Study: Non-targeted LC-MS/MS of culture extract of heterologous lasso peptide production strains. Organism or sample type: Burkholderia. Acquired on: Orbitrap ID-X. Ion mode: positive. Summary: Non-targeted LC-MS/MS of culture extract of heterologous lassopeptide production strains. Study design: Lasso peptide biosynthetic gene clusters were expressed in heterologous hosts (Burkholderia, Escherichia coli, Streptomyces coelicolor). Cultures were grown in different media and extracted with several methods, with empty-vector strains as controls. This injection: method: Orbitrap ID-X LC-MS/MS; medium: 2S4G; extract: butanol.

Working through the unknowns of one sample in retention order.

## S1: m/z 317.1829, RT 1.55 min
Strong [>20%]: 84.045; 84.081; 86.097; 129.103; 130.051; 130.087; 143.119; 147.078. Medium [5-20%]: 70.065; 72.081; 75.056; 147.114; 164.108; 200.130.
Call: Likely formula C13H24N4O5 ([M+H]+, ion C13H25N4O5+). This scan alone may not settle the call.

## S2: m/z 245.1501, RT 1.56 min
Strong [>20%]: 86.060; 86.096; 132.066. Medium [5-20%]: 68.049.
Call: [M+H]+ of C11H20N2O4; probably CC(C)CC(N)C(=O)N1CC(O)CC1C(=O)O or a near isomer. Likely class: Carboxylic acids and derivatives.
Ranked candidates for C11H20N2O4 [M+H]+: CC(C)CC(N)C(=O)N1CC(O)CC1C(=O)O, p=70% | isoleucyl-hydroxyproline, CCC(C)C(N)C(=O)N1CC(O)CC1C(=O)O, p=13% | other, p=17%

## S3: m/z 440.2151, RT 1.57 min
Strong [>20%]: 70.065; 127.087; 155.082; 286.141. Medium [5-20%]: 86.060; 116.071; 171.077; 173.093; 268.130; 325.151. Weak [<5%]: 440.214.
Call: [M+H]+ of C19H29N5O7; a weak lead is NCC(=O)N1CCCC1C(=O)N1CC(O)CC1C(=O)NCC(=O)N1CCCC1C(=O)O or something close to it.
Ranked candidates for C19H29N5O7 [M+H]+: NCC(=O)N1CCCC1C(=O)N1CC(O)CC1C(=O)NCC(=O)N1CCCC1C(=O)O, p=70% | other, p=30%

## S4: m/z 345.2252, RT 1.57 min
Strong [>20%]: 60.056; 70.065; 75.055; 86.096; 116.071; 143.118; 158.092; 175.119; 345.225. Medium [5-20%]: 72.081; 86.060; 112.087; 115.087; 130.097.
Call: [M+H]+ of C14H28N6O4; a weak lead is Gly-Ile-Arg, CCC(C)C(NC(=O)CN)C(=O)NC(CCCN=C(N)N)C(=O)O or something close to it. Likely class: Polypeptides.

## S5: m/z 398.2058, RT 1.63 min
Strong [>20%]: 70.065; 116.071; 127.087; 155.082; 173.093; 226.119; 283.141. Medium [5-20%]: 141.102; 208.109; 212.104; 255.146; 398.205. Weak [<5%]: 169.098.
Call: [M+H]+ of C17H27N5O6; probably CC(NC(=O)C1CCCN1C(=O)CN)C(=O)NCC(=O)N1CCCC1C(=O)O or a near isomer. Likely class: Polypeptides.
Ranked candidates for C17H27N5O6 [M+H]+: CC(NC(=O)C1CCCN1C(=O)CN)C(=O)NCC(=O)N1CCCC1C(=O)O, p=79% | other, p=21%

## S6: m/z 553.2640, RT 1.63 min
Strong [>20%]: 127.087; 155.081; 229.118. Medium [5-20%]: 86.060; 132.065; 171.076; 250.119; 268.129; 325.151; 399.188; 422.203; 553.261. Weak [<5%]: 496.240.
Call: [M+H]+ of C24H36N6O9; a weak lead is NCC(=O)N1CCCC1C(=O)N1CC(O)CC1C(=O)NCC(=O)N1CCCC1C(=O)N1CC(O)CC1C(=O)O or something close to it. Likely class: Carboxylic acids and derivatives.
Ranked candidates for C24H36N6O9 [M+H]+: NCC(=O)N1CCCC1C(=O)N1CC(O)CC1C(=O)NCC(=O)N1CCCC1C(=O)N1CC(O)CC1C(=O)O, p=55% | other, p=45%

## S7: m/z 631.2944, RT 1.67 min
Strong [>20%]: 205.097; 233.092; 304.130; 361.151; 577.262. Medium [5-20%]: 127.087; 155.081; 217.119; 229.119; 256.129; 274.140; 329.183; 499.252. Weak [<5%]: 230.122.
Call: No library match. Candidate ion formulas, none certain: C26H43N6O12+ 0.10. Losses from the precursor: 3 H2O to 577.262. Low-mass fragments fit 155.081 C7H11N2O2+, 127.087 C6H11N2O+.

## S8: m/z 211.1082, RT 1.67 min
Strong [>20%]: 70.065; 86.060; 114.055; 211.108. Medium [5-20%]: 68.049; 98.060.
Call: [M+H]+ of C10H14N2O3; a weak lead is Cyclic-Pro-hyp, O=C1C2CC(O)CN2C(=O)C2CCCN12 or something close to it. Likely class: Carboxylic acids and derivatives.
Ranked candidates for C10H14N2O3 [M+H]+: Cyclic-Pro-hyp, O=C1C2CC(O)CN2C(=O)C2CCCN12, p=60% | other, p=40%

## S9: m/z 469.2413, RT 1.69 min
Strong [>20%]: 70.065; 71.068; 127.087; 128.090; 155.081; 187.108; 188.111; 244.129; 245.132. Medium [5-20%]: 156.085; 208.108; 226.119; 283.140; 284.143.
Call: [M+H]+ of C20H32N6O7; a weak lead is CC(NC(=O)C1CCCN1C(=O)CNC(=O)C(C)NC(=O)C1CCCN1C(=O)CN)C(=O)O or something close to it. Likely class: Polypeptides.
Ranked candidates for C20H32N6O7 [M+H]+: CC(NC(=O)C1CCCN1C(=O)CNC(=O)C(C)NC(=O)C1CCCN1C(=O)CN)C(=O)O, p=62% | other, p=38%

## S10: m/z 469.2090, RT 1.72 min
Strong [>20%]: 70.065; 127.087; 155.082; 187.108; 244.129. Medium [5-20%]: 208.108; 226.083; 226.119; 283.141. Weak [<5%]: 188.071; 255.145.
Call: Best ion formula, uncertain: C24H29N4O6+. Another ion of the same compound would help confirm this.

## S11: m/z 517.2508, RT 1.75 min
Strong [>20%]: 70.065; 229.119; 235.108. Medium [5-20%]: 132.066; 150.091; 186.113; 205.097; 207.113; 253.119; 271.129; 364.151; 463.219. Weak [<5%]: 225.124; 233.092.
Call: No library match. Candidate ion formulas, none certain: C22H37N4O10+ 0.18. Losses from the precursor: 3 H2O to 463.219. Low-mass fragments fit 150.091 C9H12NO+, 132.066 C5H10NO3+, 70.065 C4H8N+.

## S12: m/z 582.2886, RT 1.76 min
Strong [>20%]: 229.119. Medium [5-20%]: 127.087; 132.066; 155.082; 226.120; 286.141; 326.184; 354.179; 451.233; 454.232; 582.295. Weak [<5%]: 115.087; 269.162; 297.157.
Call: Likely formula C25H39N7O9 ([M+H]+, ion C25H40N7O9+). This scan alone may not settle the call.

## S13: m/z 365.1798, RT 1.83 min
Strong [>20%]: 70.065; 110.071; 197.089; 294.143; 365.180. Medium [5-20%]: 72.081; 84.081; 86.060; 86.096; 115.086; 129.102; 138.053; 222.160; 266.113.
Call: Likely formula C15H26N4O5 ([M+Na]+, ion C15H26N4NaO5+). Likely class: Polypeptides. This scan alone may not settle the call.
Ranked candidates for C15H26N4O5 [M+Na]+: CC(NC(=O)C1CCCN1C(=O)CNC(=O)C(N)C(C)C)C(=O)O (in silico), p=18% | other, p=82%

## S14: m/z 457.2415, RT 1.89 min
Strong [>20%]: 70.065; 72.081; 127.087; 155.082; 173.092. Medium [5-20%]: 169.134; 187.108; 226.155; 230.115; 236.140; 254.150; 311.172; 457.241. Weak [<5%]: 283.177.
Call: Best ion formula, uncertain: C19H33N6O7+.
Ranked candidates for C19H32N6O7 [M+H]+: CC(C)C(N)C(=O)NC(CCC(N)=O)C(=O)N1CCCC1C(=O)NCC(=O)NCC(=O)O, p=9% | CC(N)C(=O)NCC(=O)N1CCCC1C(=O)NC(C(=O)NC(CC(N)=O)C(=O)O)C(C)C (in silico), p=4% | CC(NC(=O)C(CC(N)=O)NC(=O)C1CCCN1C(=O)CNC(=O)C(N)C(C)C)C(=O)O (in silico), p=3% | other, p=84%

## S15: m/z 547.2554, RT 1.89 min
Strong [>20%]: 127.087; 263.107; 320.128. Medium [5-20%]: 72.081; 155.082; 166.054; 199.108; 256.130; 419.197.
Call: Best ion formula, uncertain: C22H39N6O8S+. Another ion of the same compound would help confirm this.
